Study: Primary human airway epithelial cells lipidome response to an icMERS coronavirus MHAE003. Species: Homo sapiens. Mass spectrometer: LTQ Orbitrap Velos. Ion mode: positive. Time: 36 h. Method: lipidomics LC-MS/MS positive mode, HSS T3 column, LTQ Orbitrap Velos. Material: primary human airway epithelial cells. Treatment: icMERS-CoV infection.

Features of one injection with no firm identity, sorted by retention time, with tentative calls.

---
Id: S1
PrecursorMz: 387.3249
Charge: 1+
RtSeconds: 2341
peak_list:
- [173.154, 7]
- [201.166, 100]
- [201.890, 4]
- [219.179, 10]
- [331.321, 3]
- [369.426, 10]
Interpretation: Tentative composition C24H44NaO2+. This ion alone may not settle the call.

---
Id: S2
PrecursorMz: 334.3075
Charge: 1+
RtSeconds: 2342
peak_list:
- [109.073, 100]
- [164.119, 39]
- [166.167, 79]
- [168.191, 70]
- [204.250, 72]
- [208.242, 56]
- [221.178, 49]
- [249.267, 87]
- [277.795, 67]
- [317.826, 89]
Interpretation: Tentative composition C22H40NO+. This scan alone may not settle the call. Much of the strong signal is not assigned to this ion.

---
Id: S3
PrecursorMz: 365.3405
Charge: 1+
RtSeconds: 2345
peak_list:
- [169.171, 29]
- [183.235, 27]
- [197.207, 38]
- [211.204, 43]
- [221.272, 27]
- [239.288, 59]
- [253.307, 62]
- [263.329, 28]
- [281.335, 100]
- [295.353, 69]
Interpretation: Composition C24H45O2+; not identified further. This scan alone may not settle the call. Much of the strong signal is not assigned to this ion.

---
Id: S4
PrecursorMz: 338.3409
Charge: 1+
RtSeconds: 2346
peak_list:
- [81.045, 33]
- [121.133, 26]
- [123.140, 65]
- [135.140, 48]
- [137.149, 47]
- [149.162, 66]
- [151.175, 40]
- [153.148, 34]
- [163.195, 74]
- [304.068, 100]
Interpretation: Tentative composition C22H44NO+. This scan alone may not settle the call. Much of the strong signal is not assigned to this ion.

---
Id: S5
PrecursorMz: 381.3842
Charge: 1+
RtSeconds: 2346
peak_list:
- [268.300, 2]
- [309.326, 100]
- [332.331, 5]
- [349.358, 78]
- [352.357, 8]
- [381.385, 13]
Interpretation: Tentative composition C24H49N2O+. This scan alone may not settle the call. Estimated probability 0.70.
Assigned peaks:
m/z 309.326 C20H41N2+ (loss of C4H8O)
m/z 332.331 C23H42N+ (loss of CH7NO)
m/z 349.358 C23H45N2+ (loss of CH4O)
m/z 352.357 C23H46NO+ (loss of CH3N)
m/z 381.385 C24H49N2O+ (precursor)

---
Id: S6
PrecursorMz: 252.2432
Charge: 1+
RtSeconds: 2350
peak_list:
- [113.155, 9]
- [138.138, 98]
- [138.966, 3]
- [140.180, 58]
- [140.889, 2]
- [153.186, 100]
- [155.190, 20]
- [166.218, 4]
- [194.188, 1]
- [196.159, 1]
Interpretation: Composition C15H30N3+; not identified further. This scan alone may not settle the call. Much of the strong signal is not assigned to this ion.

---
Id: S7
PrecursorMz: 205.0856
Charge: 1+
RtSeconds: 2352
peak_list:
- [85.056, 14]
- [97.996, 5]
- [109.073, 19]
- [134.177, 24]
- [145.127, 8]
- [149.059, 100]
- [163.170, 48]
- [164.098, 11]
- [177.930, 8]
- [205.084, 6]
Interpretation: Composition C12H13O3+; not identified further. This scan alone may not settle the call. Much of the strong signal is not assigned to this ion.

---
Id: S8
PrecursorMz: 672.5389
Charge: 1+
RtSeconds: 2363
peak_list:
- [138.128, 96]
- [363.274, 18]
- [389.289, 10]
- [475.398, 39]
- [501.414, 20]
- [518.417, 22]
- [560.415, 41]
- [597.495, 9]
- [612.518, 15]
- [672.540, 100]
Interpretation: Likely inorganic or metal-containing ion. This scan alone may not settle the call. Estimated probability 0.75.
